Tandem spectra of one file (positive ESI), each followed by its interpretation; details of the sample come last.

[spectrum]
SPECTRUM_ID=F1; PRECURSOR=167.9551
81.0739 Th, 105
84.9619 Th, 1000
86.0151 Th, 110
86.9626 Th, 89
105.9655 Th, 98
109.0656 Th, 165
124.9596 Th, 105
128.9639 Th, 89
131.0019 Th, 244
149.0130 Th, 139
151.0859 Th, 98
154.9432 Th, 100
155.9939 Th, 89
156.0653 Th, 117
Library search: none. No formula scored well. RT 521 s.

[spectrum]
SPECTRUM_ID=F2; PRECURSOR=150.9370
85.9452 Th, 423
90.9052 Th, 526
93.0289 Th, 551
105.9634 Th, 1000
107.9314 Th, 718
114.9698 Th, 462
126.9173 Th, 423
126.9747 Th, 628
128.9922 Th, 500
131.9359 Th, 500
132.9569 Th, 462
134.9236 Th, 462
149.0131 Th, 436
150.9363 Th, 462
Reads as inorganic or metal-containing ion. RT 526 s.

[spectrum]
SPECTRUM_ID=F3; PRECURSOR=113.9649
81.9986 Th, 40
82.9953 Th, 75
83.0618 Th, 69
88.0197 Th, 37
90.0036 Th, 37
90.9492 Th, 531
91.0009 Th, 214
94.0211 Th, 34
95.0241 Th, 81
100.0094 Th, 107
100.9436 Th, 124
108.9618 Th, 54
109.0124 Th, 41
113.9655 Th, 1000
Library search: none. No formula scored well. RT 538 s.

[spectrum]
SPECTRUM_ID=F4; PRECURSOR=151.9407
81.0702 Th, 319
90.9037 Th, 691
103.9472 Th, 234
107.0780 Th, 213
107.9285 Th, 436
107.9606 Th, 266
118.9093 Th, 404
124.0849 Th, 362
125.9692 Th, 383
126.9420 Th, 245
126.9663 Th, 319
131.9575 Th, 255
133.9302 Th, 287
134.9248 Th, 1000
Reads as inorganic or metal-containing ion. RT 542 s.

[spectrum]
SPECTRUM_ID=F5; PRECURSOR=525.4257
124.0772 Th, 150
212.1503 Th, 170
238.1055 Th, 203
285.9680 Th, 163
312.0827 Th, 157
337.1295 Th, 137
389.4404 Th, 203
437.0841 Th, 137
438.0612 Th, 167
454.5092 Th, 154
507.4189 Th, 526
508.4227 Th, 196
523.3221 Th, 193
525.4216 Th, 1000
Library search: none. No formula scored well. Precursor loses H2O to 507.4189. RT 545 s.

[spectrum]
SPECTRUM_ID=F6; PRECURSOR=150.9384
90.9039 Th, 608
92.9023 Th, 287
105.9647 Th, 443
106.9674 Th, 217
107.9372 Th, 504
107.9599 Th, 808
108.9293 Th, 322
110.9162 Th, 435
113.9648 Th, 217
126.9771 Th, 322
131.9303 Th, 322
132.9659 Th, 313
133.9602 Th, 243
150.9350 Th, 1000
Reads as inorganic or metal-containing ion. RT 550 s.

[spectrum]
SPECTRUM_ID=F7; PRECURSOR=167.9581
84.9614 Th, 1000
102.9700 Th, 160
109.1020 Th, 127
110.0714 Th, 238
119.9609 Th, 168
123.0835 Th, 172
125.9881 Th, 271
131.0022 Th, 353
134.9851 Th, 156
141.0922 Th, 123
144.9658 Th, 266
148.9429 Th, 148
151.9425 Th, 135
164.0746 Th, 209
Reads as inorganic or metal-containing ion. RT 573 s.

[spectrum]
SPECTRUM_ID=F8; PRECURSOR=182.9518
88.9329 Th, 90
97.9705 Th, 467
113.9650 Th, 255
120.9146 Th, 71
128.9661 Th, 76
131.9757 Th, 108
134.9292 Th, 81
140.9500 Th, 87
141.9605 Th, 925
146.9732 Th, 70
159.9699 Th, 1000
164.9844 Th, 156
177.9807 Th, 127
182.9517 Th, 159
Reads as inorganic or metal-containing ion. RT 575 s.

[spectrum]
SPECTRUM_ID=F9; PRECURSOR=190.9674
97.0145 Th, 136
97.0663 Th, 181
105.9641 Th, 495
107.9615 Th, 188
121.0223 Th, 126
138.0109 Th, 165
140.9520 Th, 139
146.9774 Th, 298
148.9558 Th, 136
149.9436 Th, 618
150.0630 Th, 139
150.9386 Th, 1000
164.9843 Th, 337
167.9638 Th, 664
Reads as inorganic or metal-containing ion. RT 578 s.

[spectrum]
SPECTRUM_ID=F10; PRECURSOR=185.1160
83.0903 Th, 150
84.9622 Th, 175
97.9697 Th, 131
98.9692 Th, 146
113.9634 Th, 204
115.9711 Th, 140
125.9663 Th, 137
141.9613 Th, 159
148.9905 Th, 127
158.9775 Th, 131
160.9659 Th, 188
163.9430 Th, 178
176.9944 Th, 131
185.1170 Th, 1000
Best ion formula, uncertain: C10H17O3+. This spectrum alone may not be enough to confirm it. Some main peaks are unassigned, so the spectrum may be mixed. RT 588 s.

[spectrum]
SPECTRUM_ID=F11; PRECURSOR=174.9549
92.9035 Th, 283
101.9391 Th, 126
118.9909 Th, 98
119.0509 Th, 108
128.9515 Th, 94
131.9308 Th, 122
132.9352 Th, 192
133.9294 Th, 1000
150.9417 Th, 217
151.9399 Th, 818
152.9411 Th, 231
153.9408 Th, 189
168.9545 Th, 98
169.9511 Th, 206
Reads as inorganic or metal-containing ion. RT 593 s.

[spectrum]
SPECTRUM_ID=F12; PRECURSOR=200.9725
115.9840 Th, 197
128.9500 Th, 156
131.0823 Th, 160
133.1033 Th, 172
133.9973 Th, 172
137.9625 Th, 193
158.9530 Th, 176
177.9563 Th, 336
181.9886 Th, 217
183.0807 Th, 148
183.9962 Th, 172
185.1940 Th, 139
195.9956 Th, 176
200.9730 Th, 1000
Reads as inorganic or metal-containing ion. RT 613 s.

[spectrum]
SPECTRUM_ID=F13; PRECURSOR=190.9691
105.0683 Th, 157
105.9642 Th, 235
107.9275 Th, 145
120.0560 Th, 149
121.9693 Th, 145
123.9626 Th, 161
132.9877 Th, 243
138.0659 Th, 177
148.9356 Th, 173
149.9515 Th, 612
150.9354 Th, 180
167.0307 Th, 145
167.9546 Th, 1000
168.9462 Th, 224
Reads as inorganic or metal-containing ion. RT 622 s.

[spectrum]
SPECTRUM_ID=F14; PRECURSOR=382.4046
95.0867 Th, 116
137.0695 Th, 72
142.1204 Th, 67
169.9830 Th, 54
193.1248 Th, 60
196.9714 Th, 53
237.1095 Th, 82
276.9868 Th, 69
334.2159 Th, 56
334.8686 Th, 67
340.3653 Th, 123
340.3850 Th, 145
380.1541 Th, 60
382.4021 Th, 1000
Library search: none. No formula scored well. RT 624 s.

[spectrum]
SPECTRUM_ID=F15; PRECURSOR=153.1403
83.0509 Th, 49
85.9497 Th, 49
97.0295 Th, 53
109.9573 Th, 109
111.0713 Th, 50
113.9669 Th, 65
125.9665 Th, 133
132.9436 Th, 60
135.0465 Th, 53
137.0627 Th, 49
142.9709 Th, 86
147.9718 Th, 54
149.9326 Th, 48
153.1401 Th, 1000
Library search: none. No formula scored well. RT 632 s.

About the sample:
Mass spectrometer: maXis 4G
Run type: blank
Study: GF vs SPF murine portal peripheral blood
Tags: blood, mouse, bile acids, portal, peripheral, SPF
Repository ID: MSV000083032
